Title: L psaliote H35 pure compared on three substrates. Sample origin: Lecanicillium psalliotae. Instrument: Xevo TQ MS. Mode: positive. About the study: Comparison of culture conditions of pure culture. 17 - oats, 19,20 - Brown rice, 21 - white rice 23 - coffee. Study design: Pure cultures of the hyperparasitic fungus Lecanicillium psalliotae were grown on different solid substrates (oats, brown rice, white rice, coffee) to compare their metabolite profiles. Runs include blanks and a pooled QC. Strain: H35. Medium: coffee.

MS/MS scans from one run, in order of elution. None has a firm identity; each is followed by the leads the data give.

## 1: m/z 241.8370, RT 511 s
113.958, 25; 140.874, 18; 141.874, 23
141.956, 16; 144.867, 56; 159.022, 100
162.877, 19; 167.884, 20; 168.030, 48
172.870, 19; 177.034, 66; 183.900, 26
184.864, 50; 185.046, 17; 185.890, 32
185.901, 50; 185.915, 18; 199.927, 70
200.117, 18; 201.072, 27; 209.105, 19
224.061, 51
Reads as inorganic or metal-containing ion.

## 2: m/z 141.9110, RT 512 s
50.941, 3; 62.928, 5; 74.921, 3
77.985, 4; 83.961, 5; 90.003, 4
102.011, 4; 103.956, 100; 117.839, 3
Reads as inorganic or metal-containing ion.

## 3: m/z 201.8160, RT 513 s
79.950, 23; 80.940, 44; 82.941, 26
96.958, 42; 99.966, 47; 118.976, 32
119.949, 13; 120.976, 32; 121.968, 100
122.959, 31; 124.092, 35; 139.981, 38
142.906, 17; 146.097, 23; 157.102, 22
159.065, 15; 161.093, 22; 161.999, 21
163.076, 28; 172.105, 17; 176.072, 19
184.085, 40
Reads as inorganic or metal-containing ion.

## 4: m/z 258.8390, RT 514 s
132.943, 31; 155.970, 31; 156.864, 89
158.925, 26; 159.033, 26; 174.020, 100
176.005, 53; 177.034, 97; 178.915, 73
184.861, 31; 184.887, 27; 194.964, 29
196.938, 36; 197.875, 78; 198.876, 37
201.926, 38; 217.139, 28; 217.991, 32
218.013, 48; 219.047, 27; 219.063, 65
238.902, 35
Reads as inorganic or metal-containing ion.

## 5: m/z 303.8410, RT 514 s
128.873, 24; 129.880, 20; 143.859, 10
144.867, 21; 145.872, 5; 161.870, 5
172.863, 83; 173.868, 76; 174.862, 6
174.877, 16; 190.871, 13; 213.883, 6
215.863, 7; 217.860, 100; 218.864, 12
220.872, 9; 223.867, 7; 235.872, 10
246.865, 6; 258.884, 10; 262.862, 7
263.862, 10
Reads as inorganic or metal-containing ion.

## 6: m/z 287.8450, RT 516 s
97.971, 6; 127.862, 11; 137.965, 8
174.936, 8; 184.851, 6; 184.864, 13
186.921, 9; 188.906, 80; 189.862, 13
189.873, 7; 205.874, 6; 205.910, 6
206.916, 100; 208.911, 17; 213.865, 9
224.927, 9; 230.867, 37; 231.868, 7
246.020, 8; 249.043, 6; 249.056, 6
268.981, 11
Reads as inorganic or metal-containing ion.

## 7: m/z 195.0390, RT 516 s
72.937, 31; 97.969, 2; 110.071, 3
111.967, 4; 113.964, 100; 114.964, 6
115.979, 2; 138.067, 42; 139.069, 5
Reads as inorganic or metal-containing ion.

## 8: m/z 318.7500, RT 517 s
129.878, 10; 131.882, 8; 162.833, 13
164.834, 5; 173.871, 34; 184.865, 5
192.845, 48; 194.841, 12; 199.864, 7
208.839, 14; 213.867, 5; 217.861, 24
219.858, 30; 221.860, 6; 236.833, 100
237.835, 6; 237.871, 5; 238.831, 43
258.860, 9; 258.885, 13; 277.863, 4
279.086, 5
Reads as inorganic or metal-containing ion.

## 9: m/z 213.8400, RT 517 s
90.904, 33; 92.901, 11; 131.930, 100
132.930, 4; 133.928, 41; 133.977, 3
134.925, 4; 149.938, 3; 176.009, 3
Reads as inorganic or metal-containing ion.

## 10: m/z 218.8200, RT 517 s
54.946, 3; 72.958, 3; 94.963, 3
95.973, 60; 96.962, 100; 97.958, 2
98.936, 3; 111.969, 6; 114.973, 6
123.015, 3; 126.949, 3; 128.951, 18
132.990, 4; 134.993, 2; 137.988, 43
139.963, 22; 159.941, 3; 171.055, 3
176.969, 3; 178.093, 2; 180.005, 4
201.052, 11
Reads as inorganic or metal-containing ion.

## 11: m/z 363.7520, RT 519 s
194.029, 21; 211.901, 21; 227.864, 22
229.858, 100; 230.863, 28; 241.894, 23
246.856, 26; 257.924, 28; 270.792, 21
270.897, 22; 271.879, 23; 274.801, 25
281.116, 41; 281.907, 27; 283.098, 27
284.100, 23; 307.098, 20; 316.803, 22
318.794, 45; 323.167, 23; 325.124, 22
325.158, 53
Reads as inorganic or metal-containing ion.

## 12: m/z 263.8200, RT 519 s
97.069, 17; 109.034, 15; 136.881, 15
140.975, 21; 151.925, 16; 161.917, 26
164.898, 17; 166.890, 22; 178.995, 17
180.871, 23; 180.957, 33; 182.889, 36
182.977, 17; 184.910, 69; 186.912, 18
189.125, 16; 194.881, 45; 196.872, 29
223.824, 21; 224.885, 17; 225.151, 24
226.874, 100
Reads as inorganic or metal-containing ion.

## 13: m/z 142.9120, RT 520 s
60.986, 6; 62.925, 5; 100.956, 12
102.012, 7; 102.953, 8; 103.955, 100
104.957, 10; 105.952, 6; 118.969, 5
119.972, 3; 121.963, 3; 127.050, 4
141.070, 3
Reads as inorganic or metal-containing ion.

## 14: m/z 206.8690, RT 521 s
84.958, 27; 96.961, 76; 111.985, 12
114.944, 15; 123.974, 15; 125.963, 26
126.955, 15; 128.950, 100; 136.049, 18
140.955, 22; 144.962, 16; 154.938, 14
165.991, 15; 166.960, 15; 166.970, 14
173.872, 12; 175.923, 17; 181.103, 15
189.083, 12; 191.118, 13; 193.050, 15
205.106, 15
Reads as inorganic or metal-containing ion.

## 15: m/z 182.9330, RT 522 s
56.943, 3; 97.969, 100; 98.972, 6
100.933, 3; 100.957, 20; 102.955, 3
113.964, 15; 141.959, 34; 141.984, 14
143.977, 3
Reads as inorganic or metal-containing ion.

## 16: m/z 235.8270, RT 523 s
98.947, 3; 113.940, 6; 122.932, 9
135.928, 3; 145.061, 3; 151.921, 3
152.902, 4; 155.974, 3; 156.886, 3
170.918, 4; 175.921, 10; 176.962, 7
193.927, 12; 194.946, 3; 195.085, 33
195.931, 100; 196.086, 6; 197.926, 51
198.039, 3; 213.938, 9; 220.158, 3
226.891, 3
Reads as inorganic or metal-containing ion.

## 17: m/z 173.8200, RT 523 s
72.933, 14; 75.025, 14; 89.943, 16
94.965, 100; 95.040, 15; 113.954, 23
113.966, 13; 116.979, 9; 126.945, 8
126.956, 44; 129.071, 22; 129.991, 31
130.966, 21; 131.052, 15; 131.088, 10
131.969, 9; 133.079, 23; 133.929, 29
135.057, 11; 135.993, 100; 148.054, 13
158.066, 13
Reads as inorganic or metal-containing ion. This scan alone may not settle the call.

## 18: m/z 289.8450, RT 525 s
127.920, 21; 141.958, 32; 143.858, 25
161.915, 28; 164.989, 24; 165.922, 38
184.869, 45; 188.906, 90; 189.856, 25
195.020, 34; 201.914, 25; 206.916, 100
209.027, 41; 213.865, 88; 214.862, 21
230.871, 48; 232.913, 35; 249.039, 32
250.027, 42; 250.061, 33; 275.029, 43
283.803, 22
Reads as inorganic or metal-containing ion.

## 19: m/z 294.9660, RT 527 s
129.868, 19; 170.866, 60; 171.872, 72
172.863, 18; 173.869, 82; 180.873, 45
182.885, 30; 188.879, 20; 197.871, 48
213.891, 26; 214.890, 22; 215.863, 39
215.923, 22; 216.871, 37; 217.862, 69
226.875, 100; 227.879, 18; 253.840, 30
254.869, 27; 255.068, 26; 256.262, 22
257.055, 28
Reads as inorganic or metal-containing ion.

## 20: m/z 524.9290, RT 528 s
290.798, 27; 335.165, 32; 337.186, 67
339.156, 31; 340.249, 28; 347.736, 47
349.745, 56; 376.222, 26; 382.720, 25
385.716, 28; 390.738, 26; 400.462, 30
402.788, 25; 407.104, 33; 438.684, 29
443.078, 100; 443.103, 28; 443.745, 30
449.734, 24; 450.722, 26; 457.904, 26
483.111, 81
Reads as inorganic or metal-containing ion.

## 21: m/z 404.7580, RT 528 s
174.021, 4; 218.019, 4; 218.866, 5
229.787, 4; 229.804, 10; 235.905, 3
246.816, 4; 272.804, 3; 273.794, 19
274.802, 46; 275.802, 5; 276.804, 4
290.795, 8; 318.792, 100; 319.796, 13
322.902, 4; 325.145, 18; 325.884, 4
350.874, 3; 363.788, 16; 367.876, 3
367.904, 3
Reads as inorganic or metal-containing ion.

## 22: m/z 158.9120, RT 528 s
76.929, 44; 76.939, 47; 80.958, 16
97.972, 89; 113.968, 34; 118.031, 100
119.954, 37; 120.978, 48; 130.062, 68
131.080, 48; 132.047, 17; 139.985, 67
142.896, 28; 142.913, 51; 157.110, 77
Reads as inorganic or metal-containing ion.
